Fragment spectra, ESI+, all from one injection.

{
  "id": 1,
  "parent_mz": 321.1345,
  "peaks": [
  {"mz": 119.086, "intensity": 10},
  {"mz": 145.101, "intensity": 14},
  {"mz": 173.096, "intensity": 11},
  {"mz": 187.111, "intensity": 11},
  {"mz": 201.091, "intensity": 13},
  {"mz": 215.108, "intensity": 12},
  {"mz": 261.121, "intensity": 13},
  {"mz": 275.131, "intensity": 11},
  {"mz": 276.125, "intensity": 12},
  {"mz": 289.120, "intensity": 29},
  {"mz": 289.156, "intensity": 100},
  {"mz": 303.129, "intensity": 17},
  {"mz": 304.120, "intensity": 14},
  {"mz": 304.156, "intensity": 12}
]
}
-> Likely formula C17H20O6 ([M+H]+, ion C17H21O6+). RT 293 s.

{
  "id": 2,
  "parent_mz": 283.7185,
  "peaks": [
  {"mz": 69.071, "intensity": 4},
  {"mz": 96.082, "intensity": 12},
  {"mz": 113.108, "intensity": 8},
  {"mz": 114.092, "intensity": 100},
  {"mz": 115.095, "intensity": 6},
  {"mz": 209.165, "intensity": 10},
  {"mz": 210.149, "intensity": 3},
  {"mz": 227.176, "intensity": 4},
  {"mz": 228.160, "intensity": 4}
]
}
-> Unassigned. RT 290 s.

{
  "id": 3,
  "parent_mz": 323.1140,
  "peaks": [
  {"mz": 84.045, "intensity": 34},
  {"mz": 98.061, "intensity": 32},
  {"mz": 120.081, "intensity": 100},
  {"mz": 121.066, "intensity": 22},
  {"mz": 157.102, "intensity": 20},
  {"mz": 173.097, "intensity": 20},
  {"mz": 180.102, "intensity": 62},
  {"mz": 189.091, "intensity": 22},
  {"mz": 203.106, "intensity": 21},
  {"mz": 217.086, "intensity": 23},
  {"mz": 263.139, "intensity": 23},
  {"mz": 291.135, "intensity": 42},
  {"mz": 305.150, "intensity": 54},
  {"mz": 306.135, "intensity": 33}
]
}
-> Likely calcium adduct ion: CaC10H23N2O7+. Estimated probability 0.55. RT 293 s.

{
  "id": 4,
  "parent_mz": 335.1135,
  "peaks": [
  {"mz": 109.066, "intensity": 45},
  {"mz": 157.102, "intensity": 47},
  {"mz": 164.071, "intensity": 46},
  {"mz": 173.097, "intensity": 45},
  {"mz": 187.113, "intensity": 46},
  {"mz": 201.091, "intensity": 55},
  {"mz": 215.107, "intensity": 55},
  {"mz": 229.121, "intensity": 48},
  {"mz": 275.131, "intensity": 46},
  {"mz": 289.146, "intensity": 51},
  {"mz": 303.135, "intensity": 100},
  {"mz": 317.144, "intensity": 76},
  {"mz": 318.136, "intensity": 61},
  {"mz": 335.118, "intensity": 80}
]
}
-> Ion formula probably C17H19O7+. This ion alone may not settle the call. Estimated probability 0.58. RT 303 s.
Peaks: 215.107 = C14H15O2+ (C3H4O5 lost); 201.091 = C13H13O2+ (C4H6O5 lost); 187.113 = C13H15O+ (C4H4O6 lost); 173.097 = C12H13O+ (C5H6O6 lost); 157.102 = C12H13+ (C5H6O7 lost); 109.066 = C7H9O+

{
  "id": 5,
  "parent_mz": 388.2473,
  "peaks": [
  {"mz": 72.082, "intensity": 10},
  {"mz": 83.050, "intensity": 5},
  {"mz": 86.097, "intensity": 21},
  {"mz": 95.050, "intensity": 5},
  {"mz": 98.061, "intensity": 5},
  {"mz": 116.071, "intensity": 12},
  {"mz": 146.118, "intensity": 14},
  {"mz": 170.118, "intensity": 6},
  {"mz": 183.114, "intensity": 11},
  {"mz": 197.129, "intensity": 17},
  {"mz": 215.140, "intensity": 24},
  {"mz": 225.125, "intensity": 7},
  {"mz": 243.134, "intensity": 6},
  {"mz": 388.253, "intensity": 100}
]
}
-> Fragments with one fitting formula: 116.071 C5H10NO2+, 98.061 C5H8NO+, 95.050 C6H7O+, 86.097 C5H12N+, 83.050 C5H7O+, 72.082 C4H10N+. RT 304 s.

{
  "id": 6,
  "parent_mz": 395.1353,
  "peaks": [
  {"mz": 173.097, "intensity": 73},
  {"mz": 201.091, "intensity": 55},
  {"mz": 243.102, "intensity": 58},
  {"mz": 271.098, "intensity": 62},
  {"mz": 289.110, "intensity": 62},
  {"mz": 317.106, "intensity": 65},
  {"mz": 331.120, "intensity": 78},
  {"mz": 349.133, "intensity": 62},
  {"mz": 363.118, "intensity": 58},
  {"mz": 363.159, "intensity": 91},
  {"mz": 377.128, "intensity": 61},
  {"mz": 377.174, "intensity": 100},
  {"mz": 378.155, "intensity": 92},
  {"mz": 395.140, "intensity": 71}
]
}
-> Ion formula probably C19H23O9+. Estimated probability 0.81. RT 295 s.
Peaks: 331.120 = C18H19O6+ (CH2O2 + H2O lost); 289.110 = C16H17O5+ (C3H6O4 lost); 271.098 = C16H15O4+ (C3H8O5 lost); 243.102 = C15H15O3+ (C4H8O6 lost); 201.091 = C13H13O2+ (C6H10O7 lost); 173.097 = C12H13O+

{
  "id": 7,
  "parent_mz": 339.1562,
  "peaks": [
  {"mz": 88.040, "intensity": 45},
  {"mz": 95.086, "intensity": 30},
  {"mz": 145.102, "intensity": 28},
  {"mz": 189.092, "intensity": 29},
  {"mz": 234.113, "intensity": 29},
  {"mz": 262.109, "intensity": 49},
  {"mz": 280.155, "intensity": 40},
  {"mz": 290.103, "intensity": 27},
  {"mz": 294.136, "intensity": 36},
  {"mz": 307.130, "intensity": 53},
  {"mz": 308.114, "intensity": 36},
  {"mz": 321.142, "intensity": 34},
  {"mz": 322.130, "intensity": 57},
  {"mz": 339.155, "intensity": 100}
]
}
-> Ion formula probably C16H23N2O6+. Estimated probability 0.72. RT 289 s.
Peaks: 339.155 = precursor; 322.130 = C16H20NO6+ (NH3 lost); 308.114 = C15H18NO6+ (CH5N lost); 307.130 = C15H19N2O5+ (CH4O lost); 294.136 = C15H20NO5+ (CH3NO lost); 290.103 = C15H16NO5+ (CH7NO lost); 280.155 = C15H22NO4+ (CHNO2 lost); 262.109 = C14H16NO4+ (C2H7NO2 lost); 234.113 = C13H16NO3+ (C3H7NO3 lost); 189.092 = C12H13O2+ (C4H10N2O4 lost); 145.102 = C11H13+ (C5H10N2O6 lost); 95.086 = C7H11+; 88.040 = C3H6NO2+

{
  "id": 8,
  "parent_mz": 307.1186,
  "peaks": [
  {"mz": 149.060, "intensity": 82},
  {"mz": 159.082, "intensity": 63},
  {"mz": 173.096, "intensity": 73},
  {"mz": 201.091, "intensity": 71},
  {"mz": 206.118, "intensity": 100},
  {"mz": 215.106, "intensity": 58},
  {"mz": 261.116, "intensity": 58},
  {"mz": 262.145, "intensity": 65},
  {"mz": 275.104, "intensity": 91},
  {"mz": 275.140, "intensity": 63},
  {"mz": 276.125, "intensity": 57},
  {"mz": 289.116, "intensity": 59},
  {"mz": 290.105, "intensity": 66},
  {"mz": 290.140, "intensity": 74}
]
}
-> The ion is C16H19O6+. RT 302 s.

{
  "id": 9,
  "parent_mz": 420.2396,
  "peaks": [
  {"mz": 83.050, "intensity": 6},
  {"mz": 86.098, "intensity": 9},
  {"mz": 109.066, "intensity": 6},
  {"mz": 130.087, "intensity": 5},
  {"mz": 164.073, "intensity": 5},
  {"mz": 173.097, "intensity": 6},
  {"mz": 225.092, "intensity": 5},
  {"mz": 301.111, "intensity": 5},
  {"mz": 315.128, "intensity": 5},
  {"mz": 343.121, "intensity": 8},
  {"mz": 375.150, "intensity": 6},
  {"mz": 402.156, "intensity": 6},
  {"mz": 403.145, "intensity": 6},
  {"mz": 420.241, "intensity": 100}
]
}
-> Ion formula probably C23H34NO6+. Estimated probability 0.85. RT 301 s.
Candidates for C23H30O6 [M+NH4]+, with the chance of each: Cortisone acetate, CC(=O)OCC(=O)C1(O)CCC2C3CCC4=CC(=O)CCC4(C)C3C(=O)CC21C: 19%; prednisolone acetate, CC(=O)OCC(=O)C1(O)CCC2C3CCC4=CC(=O)C=CC4(C)C3C(O)CC21C: 8%; CC(=O)OCC(=O)C1(O)CCC2C3CCC4=CC(=O)CCC4(C)C34OC4CC21C: 4%; not listed: 69%
Peaks: 420.241 = precursor; 225.092 = C15H13O2+ (C8H21NO4 lost); 173.097 = C12H13O+; 130.087 = C6H12NO2+; 109.066 = C7H9O+; 86.098 = C5H12N+; 83.050 = C5H7O+

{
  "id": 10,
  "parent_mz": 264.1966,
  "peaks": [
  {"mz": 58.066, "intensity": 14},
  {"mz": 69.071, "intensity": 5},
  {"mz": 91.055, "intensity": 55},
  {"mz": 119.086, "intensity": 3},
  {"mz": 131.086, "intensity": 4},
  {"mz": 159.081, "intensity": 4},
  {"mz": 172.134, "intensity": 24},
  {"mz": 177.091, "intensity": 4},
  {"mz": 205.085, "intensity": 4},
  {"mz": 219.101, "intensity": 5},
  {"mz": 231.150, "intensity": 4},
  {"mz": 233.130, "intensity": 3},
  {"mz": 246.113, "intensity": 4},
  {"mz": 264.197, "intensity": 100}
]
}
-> Likely formula C16H26NO2 ([M]+, ion C16H26NO2+). Class: Benzene and substituted derivatives. Estimated probability 0.87. RT 296 s.
Peaks: 264.197 = precursor; 177.091 = C11H13O2+ (C5H13N lost); 172.134 = C9H18NO2+ (C7H8 lost); 131.086 = C10H11+ (C6H15NO2 lost); 119.086 = C9H11+ (C7H15NO2 lost); 91.055 = C7H7+ (C9H19NO2 lost); 69.071 = C5H9+ (C11H17NO2 lost); 58.066 = C3H8N+

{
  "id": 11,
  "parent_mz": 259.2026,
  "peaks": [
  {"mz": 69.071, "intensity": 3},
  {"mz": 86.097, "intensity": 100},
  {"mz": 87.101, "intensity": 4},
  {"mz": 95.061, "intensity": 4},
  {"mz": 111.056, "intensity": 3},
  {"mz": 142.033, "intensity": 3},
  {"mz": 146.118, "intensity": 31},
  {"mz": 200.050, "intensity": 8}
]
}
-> [M+H]+ of C13H26N2O3; a weak lead is Leu-leu-ome, COC(=O)C(CC(C)C)NC(=O)C(N)CC(C)C or something close to it. Class: Carboxylic acids and derivatives. Estimated probability 0.51. RT 290 s.
Candidates for C13H26N2O3 [M+H]+, with the chance of each: Leu-leu-ome, COC(=O)C(CC(C)C)NC(=O)C(N)CC(C)C: 51%; not listed: 49%
Peaks: 146.118 = C7H16NO2+ (C6H11NO lost); 95.061 = C5H7N2+ (C8H20O3 lost); 86.097 = C5H12N+ (C8H15NO3 lost)

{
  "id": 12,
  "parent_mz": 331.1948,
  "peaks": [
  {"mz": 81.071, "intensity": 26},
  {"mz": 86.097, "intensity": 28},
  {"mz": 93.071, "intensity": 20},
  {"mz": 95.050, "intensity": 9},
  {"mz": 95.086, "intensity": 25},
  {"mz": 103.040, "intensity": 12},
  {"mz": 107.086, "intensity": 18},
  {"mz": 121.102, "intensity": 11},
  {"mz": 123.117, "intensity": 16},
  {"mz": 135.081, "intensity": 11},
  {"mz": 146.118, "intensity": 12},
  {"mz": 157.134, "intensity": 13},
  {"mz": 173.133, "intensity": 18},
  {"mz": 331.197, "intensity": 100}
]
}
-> Fragments with one fitting formula: 173.133 C13H17+, 123.117 C9H15+, 107.086 C8H11+, 103.040 C4H7O3+, 95.086 C7H11+, 95.050 C6H7O+, 93.071 C7H9+, 86.097 C5H12N+, 81.071 C6H9+. RT 300 s.

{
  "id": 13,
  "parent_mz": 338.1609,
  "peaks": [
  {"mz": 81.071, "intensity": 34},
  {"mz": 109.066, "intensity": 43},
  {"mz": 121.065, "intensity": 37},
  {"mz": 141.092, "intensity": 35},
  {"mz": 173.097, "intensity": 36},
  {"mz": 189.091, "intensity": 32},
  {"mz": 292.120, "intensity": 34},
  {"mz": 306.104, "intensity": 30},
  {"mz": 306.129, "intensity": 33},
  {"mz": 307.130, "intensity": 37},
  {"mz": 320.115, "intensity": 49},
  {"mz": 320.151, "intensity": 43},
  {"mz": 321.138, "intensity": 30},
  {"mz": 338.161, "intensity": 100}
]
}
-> The ion is C17H24NO6+. Estimated probability 1.00. RT 303 s.
Peaks: 338.161 = precursor; 320.151 = C17H22NO5+ (H2O lost); 292.120 = C15H18NO5+ (C2H6O lost); 189.091 = C12H13O2+ (C5H11NO4 lost); 173.097 = C12H13O+ (C5H11NO5 lost); 141.092 = C8H13O2+ (C9H11NO4 lost); 121.065 = C8H9O+; 109.066 = C7H9O+; 81.071 = C6H9+

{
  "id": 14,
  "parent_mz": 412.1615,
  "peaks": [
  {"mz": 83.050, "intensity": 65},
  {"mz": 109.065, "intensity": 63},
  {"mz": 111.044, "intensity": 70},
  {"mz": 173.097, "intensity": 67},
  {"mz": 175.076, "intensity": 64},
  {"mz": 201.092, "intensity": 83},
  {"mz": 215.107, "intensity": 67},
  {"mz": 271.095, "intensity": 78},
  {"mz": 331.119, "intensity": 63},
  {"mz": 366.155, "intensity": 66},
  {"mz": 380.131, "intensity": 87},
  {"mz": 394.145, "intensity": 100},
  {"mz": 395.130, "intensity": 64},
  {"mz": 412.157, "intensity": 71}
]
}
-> Ion formula probably C19H26NO9+. A better scan would help confirm this. Estimated probability 0.86. RT 303 s.
Peaks: 412.157 = precursor; 366.155 = C18H24NO7+ (CH2O2 lost); 331.119 = C18H19O6+ (CH7NO3 lost); 215.107 = C14H15O2+ (C5H11NO7 lost); 201.092 = C13H13O2+; 175.076 = C11H11O2+; 173.097 = C12H13O+; 111.044 = C6H7O2+; 109.065 = C7H9O+; 83.050 = C5H7O+

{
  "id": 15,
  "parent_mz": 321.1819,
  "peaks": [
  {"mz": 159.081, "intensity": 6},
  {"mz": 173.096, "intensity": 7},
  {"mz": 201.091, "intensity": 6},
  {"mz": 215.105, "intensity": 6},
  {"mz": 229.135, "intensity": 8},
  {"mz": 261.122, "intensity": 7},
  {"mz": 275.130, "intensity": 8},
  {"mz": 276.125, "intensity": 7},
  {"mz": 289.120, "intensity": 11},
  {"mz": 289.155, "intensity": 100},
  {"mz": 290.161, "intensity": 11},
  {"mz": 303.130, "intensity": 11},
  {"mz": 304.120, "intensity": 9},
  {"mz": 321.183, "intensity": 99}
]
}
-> Ion formula probably C17H25N2O4+. A better scan would help confirm this. Estimated probability 0.73. RT 301 s.
Peaks: 321.183 = precursor; 289.155 = C16H21N2O3+ (CH4O lost); 276.125 = C15H18NO4+ (C2H7N lost); 275.130 = C16H19O4+ (CH6N2 lost); 229.135 = C14H17N2O+ (C3H8O3 lost); 215.105 = C9H15N2O4+ (C8H10 lost); 201.091 = C13H13O2+ (C4H12N2O2 lost); 173.096 = C12H13O+ (C5H12N2O3 lost); 159.081 = C11H11O+ (C6H14N2O3 lost)

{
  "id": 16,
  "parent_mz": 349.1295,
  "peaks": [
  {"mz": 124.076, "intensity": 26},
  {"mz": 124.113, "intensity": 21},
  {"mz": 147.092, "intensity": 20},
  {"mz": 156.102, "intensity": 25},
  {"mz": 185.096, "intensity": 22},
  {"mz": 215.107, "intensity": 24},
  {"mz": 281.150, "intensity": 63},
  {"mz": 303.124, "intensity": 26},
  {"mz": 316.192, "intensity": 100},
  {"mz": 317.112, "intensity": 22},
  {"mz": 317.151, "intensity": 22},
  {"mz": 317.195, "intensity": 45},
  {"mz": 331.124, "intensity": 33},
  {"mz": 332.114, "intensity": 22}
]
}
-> Likely formula C18H20O7 ([M+H]+, ion C18H21O7+). RT 304 s.

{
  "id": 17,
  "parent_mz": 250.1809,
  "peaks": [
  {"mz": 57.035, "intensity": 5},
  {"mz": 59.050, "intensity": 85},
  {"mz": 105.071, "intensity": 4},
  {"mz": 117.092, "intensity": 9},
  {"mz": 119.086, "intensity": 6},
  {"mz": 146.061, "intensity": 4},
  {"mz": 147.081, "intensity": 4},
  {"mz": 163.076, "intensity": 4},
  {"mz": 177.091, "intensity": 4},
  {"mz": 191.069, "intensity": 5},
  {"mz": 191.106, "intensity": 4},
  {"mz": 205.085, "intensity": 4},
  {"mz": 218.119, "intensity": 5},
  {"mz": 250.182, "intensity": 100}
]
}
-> The ion is C15H24NO2+. A better scan would help confirm this. Estimated probability 0.95. RT 303 s.
Peaks: 250.182 = precursor; 191.106 = C12H15O2+ (C3H9N lost); 177.091 = C11H13O2+ (C4H11N lost); 163.076 = C10H11O2+ (C5H13N lost); 147.081 = C10H11O+ (C5H13NO lost); 119.086 = C9H11+ (C6H13NO2 lost); 117.092 = C6H13O2+ (C9H11N lost); 105.071 = C8H9+ (C7H15NO2 lost); 59.050 = C3H7O+ (C12H17NO lost); 57.035 = C3H5O+ (C12H19NO lost)

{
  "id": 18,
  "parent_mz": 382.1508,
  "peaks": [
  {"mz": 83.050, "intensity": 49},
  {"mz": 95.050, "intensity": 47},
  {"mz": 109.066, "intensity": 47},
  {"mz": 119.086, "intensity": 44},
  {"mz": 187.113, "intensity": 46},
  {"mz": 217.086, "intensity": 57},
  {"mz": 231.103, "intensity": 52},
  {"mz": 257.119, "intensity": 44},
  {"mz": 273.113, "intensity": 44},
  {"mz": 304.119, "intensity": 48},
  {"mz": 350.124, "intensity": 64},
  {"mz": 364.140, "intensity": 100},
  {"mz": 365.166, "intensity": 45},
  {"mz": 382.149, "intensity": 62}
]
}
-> Ion formula probably C18H24NO8+. Estimated probability 0.65. RT 290 s.
Peaks: 382.149 = precursor; 364.140 = C18H22NO7+ (H2O lost); 350.124 = C17H20NO7+ (CH4O lost); 304.119 = C16H18NO5+ (C2H6O3 lost); 273.113 = C16H17O4+ (C2H7NO4 lost); 257.119 = C16H17O3+ (C2H7NO5 lost); 231.103 = C14H15O3+ (C4H9NO5 lost); 217.086 = C13H13O3+ (C5H11NO5 lost); 187.113 = C13H15O+ (C5H9NO7 lost); 119.086 = C9H11+; 109.066 = C7H9O+; 95.050 = C6H7O+; 83.050 = C5H7O+

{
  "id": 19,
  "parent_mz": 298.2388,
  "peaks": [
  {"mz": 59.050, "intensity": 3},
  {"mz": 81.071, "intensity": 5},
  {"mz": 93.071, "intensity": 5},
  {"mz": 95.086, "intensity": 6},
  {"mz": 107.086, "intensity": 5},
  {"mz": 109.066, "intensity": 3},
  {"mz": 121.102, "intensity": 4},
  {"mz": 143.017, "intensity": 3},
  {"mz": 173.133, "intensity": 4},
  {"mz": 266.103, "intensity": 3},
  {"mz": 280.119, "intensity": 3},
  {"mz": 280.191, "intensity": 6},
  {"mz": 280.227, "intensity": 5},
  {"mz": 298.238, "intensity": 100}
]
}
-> Ion formula probably C17H32NO3+. Estimated probability 0.84. RT 292 s.
Peaks: 298.238 = precursor; 280.227 = C17H30NO2+ (H2O lost); 109.066 = C7H9O+ (C10H23NO2 lost); 107.086 = C8H11+ (C9H21NO3 lost); 95.086 = C7H11+; 93.071 = C7H9+; 81.071 = C6H9+; 59.050 = C3H7O+

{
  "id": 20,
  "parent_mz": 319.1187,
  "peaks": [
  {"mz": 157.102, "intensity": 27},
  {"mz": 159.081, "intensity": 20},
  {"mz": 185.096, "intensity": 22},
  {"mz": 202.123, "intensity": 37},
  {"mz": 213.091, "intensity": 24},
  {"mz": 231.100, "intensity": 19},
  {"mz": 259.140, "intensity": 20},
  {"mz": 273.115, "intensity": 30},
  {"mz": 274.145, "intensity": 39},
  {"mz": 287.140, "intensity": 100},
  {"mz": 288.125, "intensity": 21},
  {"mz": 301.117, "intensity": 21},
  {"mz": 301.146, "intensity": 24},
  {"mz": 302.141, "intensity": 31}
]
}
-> Ion formula probably C17H19O6+. Possibly formed in the source. RT 303 s.

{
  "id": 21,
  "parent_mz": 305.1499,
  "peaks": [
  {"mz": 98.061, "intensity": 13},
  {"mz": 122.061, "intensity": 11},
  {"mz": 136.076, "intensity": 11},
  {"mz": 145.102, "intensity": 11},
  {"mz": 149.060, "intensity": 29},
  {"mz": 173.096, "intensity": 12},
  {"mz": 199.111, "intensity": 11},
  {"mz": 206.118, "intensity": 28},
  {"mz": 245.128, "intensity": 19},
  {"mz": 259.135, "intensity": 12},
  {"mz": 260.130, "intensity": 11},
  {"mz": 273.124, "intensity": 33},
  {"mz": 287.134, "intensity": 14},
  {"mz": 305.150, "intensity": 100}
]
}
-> Ion formula probably C16H21N2O4+. Estimated probability 0.52. RT 297 s.
Peaks: 305.150 = precursor; 273.124 = C15H17N2O3+ (CH4O lost); 260.130 = C15H18NO3+ (CH3NO lost); 245.128 = C14H17N2O2+ (C2H4O2 lost); 206.118 = C12H16NO2+ (C4H5NO2 lost); 199.111 = C14H15O+ (C2H6N2O3 lost); 173.096 = C12H13O+ (C4H8N2O3 lost); 149.060 = C9H9O2+ (C7H12N2O2 lost); 145.102 = C11H13+ (C5H8N2O4 lost); 136.076 = C8H10NO+ (C8H11NO3 lost); 122.061 = C7H8NO+ (C9H13NO3 lost); 98.061 = C5H8NO+

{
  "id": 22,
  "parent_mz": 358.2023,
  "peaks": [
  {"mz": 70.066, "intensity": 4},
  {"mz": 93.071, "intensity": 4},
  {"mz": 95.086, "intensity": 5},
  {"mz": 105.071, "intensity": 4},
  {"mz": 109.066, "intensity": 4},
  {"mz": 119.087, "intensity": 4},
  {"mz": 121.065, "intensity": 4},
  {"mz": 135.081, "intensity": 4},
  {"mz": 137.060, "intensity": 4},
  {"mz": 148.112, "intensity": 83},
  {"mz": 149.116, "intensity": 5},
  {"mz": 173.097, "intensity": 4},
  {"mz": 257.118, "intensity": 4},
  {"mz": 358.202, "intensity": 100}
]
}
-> Ion formula probably C21H28NO4+. Estimated probability 0.89. RT 305 s.
Peaks: 358.202 = precursor; 257.118 = C16H17O3+ (C5H11NO lost); 173.097 = C12H13O+ (C9H15NO3 lost); 148.112 = C10H14N+; 137.060 = C8H9O2+; 135.081 = C9H11O+; 121.065 = C8H9O+; 119.087 = C9H11+; 109.066 = C7H9O+; 105.071 = C8H9+; 95.086 = C7H11+; 93.071 = C7H9+; 70.066 = C4H8N+

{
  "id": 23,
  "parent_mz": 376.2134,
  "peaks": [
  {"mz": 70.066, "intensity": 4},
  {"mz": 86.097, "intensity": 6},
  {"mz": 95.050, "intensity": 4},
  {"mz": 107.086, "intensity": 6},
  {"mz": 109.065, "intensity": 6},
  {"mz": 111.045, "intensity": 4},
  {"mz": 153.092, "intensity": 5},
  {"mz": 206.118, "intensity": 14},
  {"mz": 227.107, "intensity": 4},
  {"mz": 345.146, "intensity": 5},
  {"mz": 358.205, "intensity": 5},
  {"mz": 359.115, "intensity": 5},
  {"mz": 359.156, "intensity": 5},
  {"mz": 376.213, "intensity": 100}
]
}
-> Ion formula probably C21H30NO5+. Estimated probability 0.80. RT 296 s.
Peaks: 376.213 = precursor; 358.205 = C21H28NO4+ (H2O lost); 227.107 = C15H15O2+ (C6H15NO3 lost); 206.118 = C12H16NO2+ (C9H14O3 lost); 153.092 = C9H13O2+; 111.045 = C6H7O2+; 109.065 = C7H9O+; 107.086 = C8H11+; 95.050 = C6H7O+; 86.097 = C5H12N+; 70.066 = C4H8N+

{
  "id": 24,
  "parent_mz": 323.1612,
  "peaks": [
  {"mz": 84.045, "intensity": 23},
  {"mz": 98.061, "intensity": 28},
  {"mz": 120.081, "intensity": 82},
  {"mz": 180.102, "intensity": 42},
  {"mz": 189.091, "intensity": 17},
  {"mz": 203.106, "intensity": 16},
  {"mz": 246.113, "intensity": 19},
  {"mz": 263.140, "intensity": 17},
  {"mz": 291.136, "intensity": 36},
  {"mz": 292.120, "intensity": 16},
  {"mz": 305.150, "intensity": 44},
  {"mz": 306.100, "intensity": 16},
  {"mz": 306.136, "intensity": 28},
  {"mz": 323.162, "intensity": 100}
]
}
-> Ion formula probably C16H23N2O5+. Estimated probability 0.82. RT 294 s.
Peaks: 323.162 = precursor; 306.136 = C16H20NO5+ (NH3 lost); 305.150 = C16H21N2O4+ (H2O lost); 292.120 = C15H18NO5+ (CH5N lost); 291.136 = C15H19N2O4+ (CH4O lost); 263.140 = C14H19N2O3+ (C2H4O2 lost); 246.113 = C14H16NO3+ (C2H7NO2 lost); 203.106 = C13H15O2+ (C3H8N2O3 lost); 189.091 = C12H13O2+ (C4H10N2O3 lost); 180.102 = C10H14NO2+ (C6H9NO3 lost); 120.081 = C8H10N+; 98.061 = C5H8NO+; 84.045 = C4H6NO+

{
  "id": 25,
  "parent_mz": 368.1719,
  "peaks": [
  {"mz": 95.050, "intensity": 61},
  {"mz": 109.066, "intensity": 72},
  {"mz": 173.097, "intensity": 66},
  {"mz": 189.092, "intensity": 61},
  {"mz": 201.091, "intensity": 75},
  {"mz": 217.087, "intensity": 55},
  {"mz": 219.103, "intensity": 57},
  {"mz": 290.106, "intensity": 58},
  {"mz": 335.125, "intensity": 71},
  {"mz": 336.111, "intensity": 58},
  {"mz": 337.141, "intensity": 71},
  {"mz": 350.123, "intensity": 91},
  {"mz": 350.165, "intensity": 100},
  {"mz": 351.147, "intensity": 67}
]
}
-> Ion formula probably C18H26NO7+. Estimated probability 0.57. RT 293 s.
Peaks: 351.147 = C18H23O7+ (NH3 lost); 219.103 = C13H15O3+ (C5H11NO4 lost); 217.087 = C13H13O3+ (C5H13NO4 lost); 201.091 = C13H13O2+ (C5H13NO5 lost); 189.092 = C12H13O2+ (C6H13NO5 lost); 173.097 = C12H13O+ (C6H13NO6 lost); 109.066 = C7H9O+; 95.050 = C6H7O+

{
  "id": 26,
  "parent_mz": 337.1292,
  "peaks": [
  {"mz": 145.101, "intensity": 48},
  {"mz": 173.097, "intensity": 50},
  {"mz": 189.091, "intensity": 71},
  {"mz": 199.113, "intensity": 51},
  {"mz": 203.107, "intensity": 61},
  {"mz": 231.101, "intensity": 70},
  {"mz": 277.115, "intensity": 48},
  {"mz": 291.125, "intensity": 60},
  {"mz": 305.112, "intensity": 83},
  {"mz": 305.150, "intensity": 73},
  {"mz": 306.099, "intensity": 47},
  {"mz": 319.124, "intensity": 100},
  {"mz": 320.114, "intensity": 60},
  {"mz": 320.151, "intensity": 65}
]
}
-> Ion formula probably C17H21O7+. Estimated probability 0.77. RT 306 s.
Peaks: 291.125 = C16H19O5+ (CH2O2 lost); 203.107 = C13H15O2+ (C4H6O5 lost); 199.113 = C14H15O+ (C3H6O6 lost); 189.091 = C12H13O2+ (C5H8O5 lost); 173.097 = C12H13O+ (C5H8O6 lost); 145.101 = C11H13+ (C6H8O7 lost)

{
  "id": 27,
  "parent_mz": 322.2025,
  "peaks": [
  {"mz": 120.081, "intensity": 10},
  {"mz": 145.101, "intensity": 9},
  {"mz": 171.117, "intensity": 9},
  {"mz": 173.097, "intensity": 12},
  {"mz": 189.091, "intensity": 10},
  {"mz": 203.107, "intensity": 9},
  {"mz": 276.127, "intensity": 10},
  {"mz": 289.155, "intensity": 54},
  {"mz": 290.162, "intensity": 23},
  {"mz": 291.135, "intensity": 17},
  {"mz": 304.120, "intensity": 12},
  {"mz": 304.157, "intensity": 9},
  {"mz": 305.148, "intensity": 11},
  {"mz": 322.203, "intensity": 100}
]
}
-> Ion formula probably C18H28NO4+. RT 304 s.

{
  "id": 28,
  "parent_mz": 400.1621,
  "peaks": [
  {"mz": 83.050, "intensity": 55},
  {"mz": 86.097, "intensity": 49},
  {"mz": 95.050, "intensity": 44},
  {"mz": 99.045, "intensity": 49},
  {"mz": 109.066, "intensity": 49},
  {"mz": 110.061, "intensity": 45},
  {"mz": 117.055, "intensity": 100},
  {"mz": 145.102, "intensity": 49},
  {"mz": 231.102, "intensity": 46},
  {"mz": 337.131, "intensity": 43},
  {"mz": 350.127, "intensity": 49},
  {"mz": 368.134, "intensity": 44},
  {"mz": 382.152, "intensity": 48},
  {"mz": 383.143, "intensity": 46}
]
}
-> Ion formula probably C18H26NO9+. Estimated probability 0.54. RT 297 s.
Peaks: 382.152 = C18H24NO8+ (H2O lost); 368.134 = C17H22NO8+ (CH4O lost); 350.127 = C17H20NO7+ (CH6O2 lost); 337.131 = C17H21O7+ (CH5NO2 lost); 231.102 = C14H15O3+ (C4H11NO6 lost); 145.102 = C11H13+; 117.055 = C5H9O3+; 110.061 = C6H8NO+; 109.066 = C7H9O+; 99.045 = C5H7O2+; 95.050 = C6H7O+; 86.097 = C5H12N+; 83.050 = C5H7O+

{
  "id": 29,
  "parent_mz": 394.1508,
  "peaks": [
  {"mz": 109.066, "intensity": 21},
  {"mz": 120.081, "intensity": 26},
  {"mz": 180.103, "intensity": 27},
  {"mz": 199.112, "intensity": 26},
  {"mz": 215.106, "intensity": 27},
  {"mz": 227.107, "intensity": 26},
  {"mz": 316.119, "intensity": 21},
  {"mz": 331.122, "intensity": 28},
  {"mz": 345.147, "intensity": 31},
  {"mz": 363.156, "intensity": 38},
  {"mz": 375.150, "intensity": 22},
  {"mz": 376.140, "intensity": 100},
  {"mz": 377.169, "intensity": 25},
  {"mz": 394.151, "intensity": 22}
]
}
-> Ion formula probably C19H24NO8+. This ion alone may not settle the call. Estimated probability 0.87. RT 289 s.
Peaks: 394.151 = precursor; 376.140 = C19H22NO7+ (H2O lost); 316.119 = C17H18NO5+ (C2H6O3 lost); 227.107 = C15H15O2+ (C4H9NO6 lost); 199.112 = C14H15O+ (C5H9NO7 lost); 180.103 = C10H14NO2+; 109.066 = C7H9O+

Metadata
Listed for the study as a whole: Synechococcus, environmental samples
Mass spectrometer: Q Exactive
Method: Pos mode, MS2
Study: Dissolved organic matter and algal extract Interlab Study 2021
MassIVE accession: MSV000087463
